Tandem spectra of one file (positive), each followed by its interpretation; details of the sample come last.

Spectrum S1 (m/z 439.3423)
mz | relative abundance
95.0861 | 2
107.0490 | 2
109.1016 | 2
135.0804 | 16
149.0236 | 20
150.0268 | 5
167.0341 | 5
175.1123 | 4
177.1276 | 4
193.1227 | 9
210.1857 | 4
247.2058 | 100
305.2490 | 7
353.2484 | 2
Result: Tentative composition C26H47O5+. Retention time: 11.2 min.
Annotated peaks: 135.0804 C9H11O+ | 149.0236 C8H5O3+ | 167.0341 C8H7O4+ | 175.1123 C12H15O+ | 177.1276 C12H17O+ | 193.1227 C12H17O2+ | 247.2058 C17H27O+ | 305.2490 C20H33O2+

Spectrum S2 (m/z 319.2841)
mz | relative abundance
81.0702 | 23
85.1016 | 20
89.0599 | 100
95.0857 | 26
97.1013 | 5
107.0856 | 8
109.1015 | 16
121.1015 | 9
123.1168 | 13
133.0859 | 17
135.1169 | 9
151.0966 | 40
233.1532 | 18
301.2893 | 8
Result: Tentatively Triethylene Glycol Monododecyl Ether, CCCCCCCCCCCCOCCOCCOCCO or a related isomer (C18H38O4, [M+H]+). Retention time: 10.9 min.
Annotated peaks: 81.0702 C6H9+ | 85.1016 C6H13+ | 95.0857 C7H11+ | 97.1013 C7H13+ | 107.0856 C8H11+ | 109.1015 C8H13+ | 121.1015 C9H13+ | 123.1168 C9H15+ | 135.1169 C10H15+ | 151.0966 C6H15O4+
Possible structures for C18H38O4 [M+H]+ (probability): Triethylene Glycol Monododecyl Ether, CCCCCCCCCCCCOCCOCCOCCO (0.21) | other (0.79)

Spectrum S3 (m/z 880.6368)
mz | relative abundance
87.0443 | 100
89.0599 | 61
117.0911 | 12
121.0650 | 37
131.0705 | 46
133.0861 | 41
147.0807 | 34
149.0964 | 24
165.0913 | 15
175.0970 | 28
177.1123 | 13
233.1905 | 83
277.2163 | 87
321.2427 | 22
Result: Fragments with one fitting formula: 149.0964 C10H13O+, 133.0861 C6H13O3+, 131.0705 C6H11O3+, 121.0650 C8H9O+, 117.0911 C6H13O2+, 89.0599 C4H9O2+, 87.0443 C4H7O2+. Often a marker: 133.0861 (polyethylene glycol unit), 89.0599 (polyethylene glycol unit); isomers are possible. No confident formula. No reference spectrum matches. Retention time: 11.1 min.

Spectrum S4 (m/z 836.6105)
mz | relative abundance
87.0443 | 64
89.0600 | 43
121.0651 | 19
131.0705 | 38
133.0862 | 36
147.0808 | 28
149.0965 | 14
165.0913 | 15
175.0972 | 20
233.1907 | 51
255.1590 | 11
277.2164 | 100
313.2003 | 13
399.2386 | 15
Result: C44H86NO13+; most likely C44H82O13 as [M+NH4]+. No structure assigned. Retention time: 11.1 min.
Annotated peaks: 87.0443 C4H7O2+ | 121.0651 C8H9O+ | 131.0705 C6H11O3+ | 147.0808 C10H11O+ | 149.0965 C10H13O+ | 165.0913 C10H13O2+ | 175.0972 C8H15O4+ | 233.1907 C16H25O+ | 255.1590 C14H23O4+ | 277.2164 C18H29O2+ | 313.2003 C17H29O5+ | 399.2386 C21H35O7+
Possible structures for C44H82O13 [M+NH4]+ (probability): CCCCCCCCc1ccc(OCCOCCOCCOCCOCCOCCOCCOCCOCCOCCOCCOCCOCCCCCC)cc1 (0.10) | CCCCCCCCCc1ccc(OCCOCCOCCOCCOCCOCCOCCOCCOCCOCCOCCOCCOCC(C)CC)cc1 (0.07) | CCCCCCOCCOCCOCCOCCOCCOCCOCCOCCOCCOCCOCCOCCOc1ccc(C(C)(C)CC(C)(C)C)cc1 (in silico) (0.04) | CCCCCCCCCc1ccc(OCCOCCOCCOCCOCCOCCOCCOCCOCCOCCOCCOCCOCCCCC)cc1 (0.04) | other (0.75)

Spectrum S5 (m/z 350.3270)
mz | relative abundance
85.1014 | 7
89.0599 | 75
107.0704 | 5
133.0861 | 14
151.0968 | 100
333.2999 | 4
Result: Tentatively 2-[2-(2-tridecoxyethoxy)ethoxy]ethanol, CCCCCCCCCCCCCOCCOCCOCCO or a related isomer (C19H40O4, [M+NH4]+). Retention time: 11.1 min.
Annotated peaks: 85.1014 C6H13+ | 107.0704 C4H11O3+ | 151.0968 C6H15O4+ | 333.2999 C19H41O4+
Possible structures for C19H40O4 [M+NH4]+ (probability): 2-[2-(2-tridecoxyethoxy)ethoxy]ethanol, CCCCCCCCCCCCCOCCOCCOCCO (0.50) | 2-[2-(2-tridecan-2-yloxyethoxy)ethoxy]ethanol, CCCCCCCCCCCC(C)OCCOCCOCCO (0.09) | other (0.41)

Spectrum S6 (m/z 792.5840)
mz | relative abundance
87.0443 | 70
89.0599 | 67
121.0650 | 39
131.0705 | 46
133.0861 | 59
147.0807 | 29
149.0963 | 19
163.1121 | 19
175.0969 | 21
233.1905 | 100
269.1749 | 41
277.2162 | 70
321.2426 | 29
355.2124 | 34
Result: C42H82NO12+; most likely C42H78O12 as [M+NH4]+. No structure assigned. Retention time: 11.2 min.
Annotated peaks: 87.0443 C4H7O2+ | 121.0650 C8H9O+ | 131.0705 C6H11O3+ | 147.0807 C10H11O+ | 149.0963 C10H13O+ | 163.1121 C11H15O+ | 175.0969 C8H15O4+ | 233.1905 C16H25O+ | 269.1749 C15H25O4+ | 277.2162 C18H29O2+ | 321.2426 C20H33O3+ | 355.2124 C19H31O6+

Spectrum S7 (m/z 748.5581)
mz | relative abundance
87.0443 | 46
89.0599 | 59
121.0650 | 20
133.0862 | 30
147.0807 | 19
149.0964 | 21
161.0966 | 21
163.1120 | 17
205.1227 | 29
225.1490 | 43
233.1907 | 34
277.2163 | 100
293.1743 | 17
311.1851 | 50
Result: C40H78NO11+; most likely C40H74O11 as [M+NH4]+. No structure assigned. Retention time: 11.2 min.
Annotated peaks: 87.0443 C4H7O2+ | 121.0650 C8H9O+ | 147.0807 C10H11O+ | 149.0964 C10H13O+ | 161.0966 C11H13O+ | 163.1120 C11H15O+ | 205.1227 C13H17O2+ | 225.1490 C13H21O3+ | 233.1907 C16H25O+ | 277.2163 C18H29O2+ | 293.1743 C17H25O4+ | 311.1851 C17H27O5+

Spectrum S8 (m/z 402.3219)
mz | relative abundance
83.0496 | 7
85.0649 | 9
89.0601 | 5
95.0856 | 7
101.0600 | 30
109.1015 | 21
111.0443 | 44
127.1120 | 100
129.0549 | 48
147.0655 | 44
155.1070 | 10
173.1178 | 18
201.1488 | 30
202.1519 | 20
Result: C22H44NO5+; most likely C22H40O5 as [M+NH4]+. No structure assigned. Retention time: 11.1 min.
Annotated peaks: 83.0496 C5H7O+ | 85.0649 C5H9O+ | 95.0856 C7H11+ | 101.0600 C5H9O2+ | 109.1015 C8H13+ | 111.0443 C6H7O2+ | 127.1120 C8H15O+ | 129.0549 C6H9O3+ | 147.0655 C6H11O4+ | 155.1070 C9H15O2+ | 173.1178 C9H17O3+ | 201.1488 C11H21O3+

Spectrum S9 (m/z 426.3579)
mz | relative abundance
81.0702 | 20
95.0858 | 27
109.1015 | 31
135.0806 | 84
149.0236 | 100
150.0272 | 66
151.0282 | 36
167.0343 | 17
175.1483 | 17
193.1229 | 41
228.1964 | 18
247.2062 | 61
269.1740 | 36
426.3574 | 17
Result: Tentative composition C25H48NO4+. Retention time: 11.0 min.
Annotated peaks: 81.0702 C6H9+ | 95.0858 C7H11+ | 109.1015 C8H13+ | 135.0806 C9H11O+ | 175.1483 C13H19+ | 193.1229 C12H17O2+ | 228.1964 C13H26NO2+ | 426.3574 precursor

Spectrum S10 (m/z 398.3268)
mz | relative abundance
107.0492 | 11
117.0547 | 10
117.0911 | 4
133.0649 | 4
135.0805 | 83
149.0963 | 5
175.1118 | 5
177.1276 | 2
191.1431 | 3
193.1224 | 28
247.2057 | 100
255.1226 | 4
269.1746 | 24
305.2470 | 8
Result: C23H44NO4+; most likely C23H40O4 as [M+NH4]+. No structure assigned. Retention time: 11.0 min.
Annotated peaks: 107.0492 C7H7O+ | 117.0547 C5H9O3+ | 117.0911 C6H13O2+ | 133.0649 C9H9O+ | 135.0805 C9H11O+ | 149.0963 C10H13O+ | 175.1118 C12H15O+ | 193.1224 C12H17O2+ | 269.1746 C15H25O4+ | 305.2470 C20H33O2+

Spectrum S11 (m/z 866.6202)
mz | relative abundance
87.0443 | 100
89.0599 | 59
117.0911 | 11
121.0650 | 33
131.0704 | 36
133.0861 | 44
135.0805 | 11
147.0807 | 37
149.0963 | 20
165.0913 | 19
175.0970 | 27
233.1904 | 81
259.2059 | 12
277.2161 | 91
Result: Tentative composition C45H88NO14+. Retention time: 11.0 min.
Annotated peaks: 87.0443 C4H7O2+ | 89.0599 C4H9O2+ | 117.0911 C6H13O2+ | 121.0650 C8H9O+ | 131.0704 C6H11O3+ | 133.0861 C6H13O3+ | 135.0805 C9H11O+ | 147.0807 C10H11O+ | 149.0963 C10H13O+ | 165.0913 C10H13O2+ | 175.0970 C8H15O4+ | 233.1904 C16H25O+ | 259.2059 C18H27O+ | 277.2161 C18H29O2+

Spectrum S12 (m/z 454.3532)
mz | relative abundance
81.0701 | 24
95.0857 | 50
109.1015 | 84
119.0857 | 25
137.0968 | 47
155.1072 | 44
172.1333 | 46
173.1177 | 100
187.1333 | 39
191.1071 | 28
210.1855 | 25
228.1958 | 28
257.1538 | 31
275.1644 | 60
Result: Tentative composition C26H48NO5+. The call may need more than this one scan. Retention time: 11.1 min.
Annotated peaks: 81.0701 C6H9+ | 95.0857 C7H11+ | 109.1015 C8H13+ | 119.0857 C9H11+ | 137.0968 C9H13O+ | 155.1072 C9H15O2+ | 172.1333 C9H18NO2+ | 173.1177 C9H17O3+ | 187.1333 C10H19O3+ | 191.1071 C12H15O2+ | 210.1855 C13H24NO+ | 228.1958 C13H26NO2+

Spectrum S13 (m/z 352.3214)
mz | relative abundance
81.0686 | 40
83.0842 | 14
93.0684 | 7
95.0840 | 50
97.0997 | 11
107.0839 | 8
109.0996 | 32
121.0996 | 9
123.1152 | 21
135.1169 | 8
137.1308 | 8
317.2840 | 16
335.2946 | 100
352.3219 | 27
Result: Tentative composition C22H42NO2+. The call may need more than this one scan. Retention time: 11.0 min.

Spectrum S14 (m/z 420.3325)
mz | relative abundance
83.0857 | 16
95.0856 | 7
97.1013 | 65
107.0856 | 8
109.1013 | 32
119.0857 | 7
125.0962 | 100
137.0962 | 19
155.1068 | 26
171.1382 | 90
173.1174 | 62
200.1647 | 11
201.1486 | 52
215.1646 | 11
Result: C22H46NO6+; most likely C22H42O6 as [M+NH4]+. No structure assigned. Retention time: 11.0 min.
Annotated peaks: 83.0857 C6H11+ | 95.0856 C7H11+ | 97.1013 C7H13+ | 107.0856 C8H11+ | 109.1013 C8H13+ | 119.0857 C9H11+ | 125.0962 C8H13O+ | 137.0962 C9H13O+ | 155.1068 C9H15O2+ | 171.1382 C10H19O2+ | 173.1174 C9H17O3+ | 200.1647 C11H22NO2+ | 201.1486 C11H21O3+ | 215.1646 C12H23O3+

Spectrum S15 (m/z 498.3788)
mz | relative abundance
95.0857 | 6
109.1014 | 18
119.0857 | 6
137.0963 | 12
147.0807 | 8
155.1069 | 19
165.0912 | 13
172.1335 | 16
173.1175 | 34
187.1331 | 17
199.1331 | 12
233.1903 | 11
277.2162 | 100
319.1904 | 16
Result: C28H52NO6+; most likely C28H48O6 as [M+NH4]+. No structure assigned. Retention time: 11.0 min.
Annotated peaks: 95.0857 C7H11+ | 109.1014 C8H13+ | 119.0857 C9H11+ | 137.0963 C9H13O+ | 147.0807 C10H11O+ | 155.1069 C9H15O2+ | 165.0912 C10H13O2+ | 172.1335 C9H18NO2+ | 173.1175 C9H17O3+ | 187.1331 C10H19O3+ | 199.1331 C11H19O3+ | 233.1903 C16H25O+ | 277.2162 C18H29O2+

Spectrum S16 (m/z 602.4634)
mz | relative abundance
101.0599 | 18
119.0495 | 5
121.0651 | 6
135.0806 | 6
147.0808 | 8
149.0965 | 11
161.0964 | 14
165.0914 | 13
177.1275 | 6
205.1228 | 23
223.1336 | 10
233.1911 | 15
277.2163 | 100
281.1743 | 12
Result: Tentative composition C33H64NO8+. Retention time: 11.2 min.
Annotated peaks: 101.0599 C5H9O2+ | 119.0495 C8H7O+ | 121.0651 C8H9O+ | 135.0806 C9H11O+ | 147.0808 C10H11O+ | 149.0965 C10H13O+ | 161.0964 C11H13O+ | 165.0914 C10H13O2+ | 177.1275 C12H17O+ | 205.1228 C13H17O2+ | 223.1336 C13H19O3+ | 233.1911 C16H25O+ | 277.2163 C18H29O2+ | 281.1743 C16H25O4+

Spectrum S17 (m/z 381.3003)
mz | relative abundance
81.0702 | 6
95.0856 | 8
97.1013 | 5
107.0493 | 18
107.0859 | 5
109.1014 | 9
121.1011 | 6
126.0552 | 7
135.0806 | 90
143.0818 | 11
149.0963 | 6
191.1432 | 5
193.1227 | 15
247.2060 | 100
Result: C23H41O4+; most likely C23H40O4 as [M+H]+. No structure assigned. Retention time: 11.0 min.
Annotated peaks: 81.0702 C6H9+ | 95.0856 C7H11+ | 97.1013 C7H13+ | 107.0493 C7H7O+ | 107.0859 C8H11+ | 109.1014 C8H13+ | 121.1011 C9H13+ | 135.0806 C9H11O+ | 149.0963 C10H13O+ | 191.1432 C13H19O+ | 193.1227 C12H17O2+ | 247.2060 C17H27O+

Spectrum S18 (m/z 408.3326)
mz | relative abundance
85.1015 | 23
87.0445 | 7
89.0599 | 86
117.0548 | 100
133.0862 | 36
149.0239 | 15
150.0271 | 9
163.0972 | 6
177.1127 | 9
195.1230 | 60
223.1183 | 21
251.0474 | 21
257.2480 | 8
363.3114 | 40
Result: Tentatively methyl 2-[2-[2-(2-dodecoxyethoxy)ethoxy]ethoxy]acetate, CCCCCCCCCCCCOCCOCCOCCOCC(=O)OC or a related isomer (C21H42O6, [M+NH4]+). Retention time: 11.1 min.
Annotated peaks: 85.1015 C6H13+ | 87.0445 C4H7O2+ | 117.0548 C5H9O3+ | 163.0972 C7H15O4+ | 195.1230 C8H19O5+ | 223.1183 C9H19O6+ | 257.2480 C16H33O2+ | 363.3114 C20H43O5+
Possible structures for C21H42O6 [M+NH4]+ (probability): methyl 2-[2-[2-(2-dodecoxyethoxy)ethoxy]ethoxy]acetate, CCCCCCCCCCCCOCCOCCOCCOCC(=O)OC (0.65) | other (0.35)

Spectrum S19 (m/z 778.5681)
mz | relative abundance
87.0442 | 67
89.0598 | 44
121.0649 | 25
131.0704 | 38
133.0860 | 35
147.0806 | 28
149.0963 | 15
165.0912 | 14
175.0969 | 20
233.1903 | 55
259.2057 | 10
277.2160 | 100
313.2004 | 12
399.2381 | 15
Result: Tentative composition C41H80NO12+. Retention time: 11.0 min.
Annotated peaks: 87.0442 C4H7O2+ | 121.0649 C8H9O+ | 131.0704 C6H11O3+ | 147.0806 C10H11O+ | 149.0963 C10H13O+ | 165.0912 C10H13O2+ | 175.0969 C8H15O4+ | 233.1903 C16H25O+ | 259.2057 C18H27O+ | 277.2160 C18H29O2+ | 313.2004 C17H29O5+ | 399.2381 C21H35O7+

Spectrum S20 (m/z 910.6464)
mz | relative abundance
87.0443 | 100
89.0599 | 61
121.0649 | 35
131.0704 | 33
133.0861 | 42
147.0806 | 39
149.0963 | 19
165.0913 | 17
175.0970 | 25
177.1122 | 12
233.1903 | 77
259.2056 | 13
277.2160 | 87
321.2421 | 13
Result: Tentative composition C47H92NO15+. Retention time: 10.9 min.
Annotated peaks: 87.0443 C4H7O2+ | 89.0599 C4H9O2+ | 121.0649 C8H9O+ | 131.0704 C6H11O3+ | 133.0861 C6H13O3+ | 147.0806 C10H11O+ | 149.0963 C10H13O+ | 165.0913 C10H13O2+ | 175.0970 C8H15O4+ | 177.1122 C8H17O4+ | 233.1903 C16H25O+ | 259.2056 C18H27O+ | 277.2160 C18H29O2+ | 321.2421 C20H33O3+

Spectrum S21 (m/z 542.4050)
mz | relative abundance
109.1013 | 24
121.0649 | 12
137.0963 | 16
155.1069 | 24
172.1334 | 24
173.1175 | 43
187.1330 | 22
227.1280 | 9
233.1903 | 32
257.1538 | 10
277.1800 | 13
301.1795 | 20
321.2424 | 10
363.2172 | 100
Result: Ranked ion formulas (unconfirmed): C30H56NO7+ (83% of fragment height). Assuming C30H56NO7+: main product ions: 321.2424 C20H33O3+, 277.1800 C17H25O3+, 257.1538 C17H21O2+, 233.1903 C16H25O+, 227.1280 C12H19O4+, 187.1330 C10H19O3+, 173.1175 C9H17O3+, 172.1334 C9H18NO2+, 155.1069 C9H15O2+, 137.0963 C9H13O+, 121.0649 C8H9O+, 109.1013 C8H13+. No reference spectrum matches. Retention time: 11.0 min.

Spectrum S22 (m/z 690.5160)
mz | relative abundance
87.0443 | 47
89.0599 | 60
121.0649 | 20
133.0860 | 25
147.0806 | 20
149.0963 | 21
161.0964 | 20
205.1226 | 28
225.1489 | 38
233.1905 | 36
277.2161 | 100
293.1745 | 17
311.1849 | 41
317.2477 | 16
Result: C37H72NO10+; most likely C37H68O10 as [M+NH4]+. No structure assigned. Retention time: 11.1 min.
Annotated peaks: 87.0443 C4H7O2+ | 121.0649 C8H9O+ | 147.0806 C10H11O+ | 149.0963 C10H13O+ | 161.0964 C11H13O+ | 205.1226 C13H17O2+ | 225.1489 C13H21O3+ | 233.1905 C16H25O+ | 277.2161 C18H29O2+ | 293.1745 C17H25O4+ | 311.1849 C17H27O5+ | 317.2477 C21H33O2+

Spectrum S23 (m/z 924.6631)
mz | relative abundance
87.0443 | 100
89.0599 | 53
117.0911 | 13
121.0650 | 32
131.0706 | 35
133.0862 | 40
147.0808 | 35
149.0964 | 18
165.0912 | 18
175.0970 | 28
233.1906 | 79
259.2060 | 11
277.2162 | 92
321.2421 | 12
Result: Tentative composition C48H94NO15+. Retention time: 11.1 min.
Annotated peaks: 87.0443 C4H7O2+ | 89.0599 C4H9O2+ | 117.0911 C6H13O2+ | 121.0650 C8H9O+ | 131.0706 C6H11O3+ | 133.0862 C6H13O3+ | 147.0808 C10H11O+ | 149.0964 C10H13O+ | 165.0912 C10H13O2+ | 175.0970 C8H15O4+ | 233.1906 C16H25O+ | 259.2060 C18H27O+ | 277.2162 C18H29O2+ | 321.2421 C20H33O3+

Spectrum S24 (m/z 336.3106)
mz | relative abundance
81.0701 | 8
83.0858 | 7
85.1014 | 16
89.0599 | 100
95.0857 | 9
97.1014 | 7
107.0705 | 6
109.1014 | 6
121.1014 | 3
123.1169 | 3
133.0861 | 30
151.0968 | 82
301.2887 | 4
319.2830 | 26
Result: Likely Triethylene Glycol Monododecyl Ether, CCCCCCCCCCCCOCCOCCOCCO or a close isomer (C18H38O4, [M+NH4]+). Retention time: 10.9 min.
Annotated peaks: 81.0701 C6H9+ | 83.0858 C6H11+ | 85.1014 C6H13+ | 95.0857 C7H11+ | 97.1014 C7H13+ | 107.0705 C4H11O3+ | 109.1014 C8H13+ | 151.0968 C6H15O4+
Possible structures for C18H38O4 [M+NH4]+ (probability): Triethylene Glycol Monododecyl Ether, CCCCCCCCCCCCOCCOCCOCCO (0.71) | 2-[2-[2-(10-methylundecoxy)ethoxy]ethoxy]ethanol, CC(C)CCCCCCCCCOCCOCCOCCO (0.06) | 2-[2-[2-(3-methylundecoxy)ethoxy]ethoxy]ethanol, CCCCCCCCC(C)CCOCCOCCOCCO (0.05) | 2-[2-[2-(9-methylundecoxy)ethoxy]ethoxy]ethanol, CCC(C)CCCCCCCCOCCOCCOCCO (0.04) | 2-[2-[2-(5-methylundecoxy)ethoxy]ethoxy]ethanol, CCCCCCC(C)CCCCOCCOCCOCCO (0.03) | other (0.11)

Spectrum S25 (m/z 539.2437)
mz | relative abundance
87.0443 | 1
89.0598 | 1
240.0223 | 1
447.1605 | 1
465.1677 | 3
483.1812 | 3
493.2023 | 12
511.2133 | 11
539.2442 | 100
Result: Precursor loses C2H4 to 511.2133, C2H6O to 493.2023, C4H8 to 483.1812. Fragments with one fitting formula: 87.0443 C4H7O2+. No confident formula. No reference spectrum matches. Retention time: 11.0 min.

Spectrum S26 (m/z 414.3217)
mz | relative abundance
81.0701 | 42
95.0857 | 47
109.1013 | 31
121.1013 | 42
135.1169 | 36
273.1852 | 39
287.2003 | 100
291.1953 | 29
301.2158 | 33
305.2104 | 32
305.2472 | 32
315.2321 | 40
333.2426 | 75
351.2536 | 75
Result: Tentative composition C23H44NO5+. Retention time: 11.0 min.
Annotated peaks: 81.0701 C6H9+ | 95.0857 C7H11+ | 109.1013 C8H13+ | 121.1013 C9H13+ | 135.1169 C10H15+ | 301.2158 C20H29O2+ | 305.2472 C20H33O2+ | 315.2321 C21H31O2+ | 333.2426 C21H33O3+ | 351.2536 C21H35O4+

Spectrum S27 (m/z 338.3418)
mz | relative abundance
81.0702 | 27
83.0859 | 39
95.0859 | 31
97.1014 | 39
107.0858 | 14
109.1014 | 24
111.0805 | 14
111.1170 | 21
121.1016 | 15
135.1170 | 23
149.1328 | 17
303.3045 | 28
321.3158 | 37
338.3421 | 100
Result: C22H44NO+; most likely C22H43NO as [M+H]+. No structure assigned. Retention time: 11.2 min.
Annotated peaks: 81.0702 C6H9+ | 83.0859 C6H11+ | 95.0859 C7H11+ | 97.1014 C7H13+ | 107.0858 C8H11+ | 109.1014 C8H13+ | 111.0805 C7H11O+ | 111.1170 C8H15+ | 121.1016 C9H13+ | 135.1170 C10H15+ | 149.1328 C11H17+ | 303.3045 C22H39+ | 321.3158 C22H41O+ | 338.3421 precursor

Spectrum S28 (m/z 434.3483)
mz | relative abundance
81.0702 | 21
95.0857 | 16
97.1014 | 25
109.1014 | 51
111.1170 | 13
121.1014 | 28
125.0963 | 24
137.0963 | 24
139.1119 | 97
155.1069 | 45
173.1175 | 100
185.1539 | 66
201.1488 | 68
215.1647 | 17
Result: C23H48NO6+; most likely C23H44O6 as [M+NH4]+. No structure assigned. Retention time: 11.2 min.
Annotated peaks: 81.0702 C6H9+ | 95.0857 C7H11+ | 97.1014 C7H13+ | 109.1014 C8H13+ | 111.1170 C8H15+ | 121.1014 C9H13+ | 125.0963 C8H13O+ | 137.0963 C9H13O+ | 139.1119 C9H15O+ | 155.1069 C9H15O2+ | 173.1175 C9H17O3+ | 185.1539 C11H21O2+ | 201.1488 C11H21O3+ | 215.1647 C12H23O3+

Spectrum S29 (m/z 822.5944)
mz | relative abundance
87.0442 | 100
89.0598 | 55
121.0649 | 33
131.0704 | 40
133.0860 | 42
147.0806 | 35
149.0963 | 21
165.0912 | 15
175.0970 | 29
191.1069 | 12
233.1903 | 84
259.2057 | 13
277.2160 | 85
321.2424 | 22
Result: C43H84NO13+; most likely C43H80O13 as [M+NH4]+. No structure assigned. Retention time: 11.0 min.
Annotated peaks: 87.0442 C4H7O2+ | 89.0598 C4H9O2+ | 121.0649 C8H9O+ | 131.0704 C6H11O3+ | 133.0860 C6H13O3+ | 147.0806 C10H11O+ | 149.0963 C10H13O+ | 165.0912 C10H13O2+ | 175.0970 C8H15O4+ | 191.1069 C12H15O2+ | 233.1903 C16H25O+ | 259.2057 C18H27O+ | 277.2160 C18H29O2+ | 321.2424 C20H33O3+

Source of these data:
Mass spectrometer: Q-Exactive
Run details: run type: blank; method: Q-Exactive LC-MS/MS
Data set: DOM Scripps Pier - 02162016
Keywords: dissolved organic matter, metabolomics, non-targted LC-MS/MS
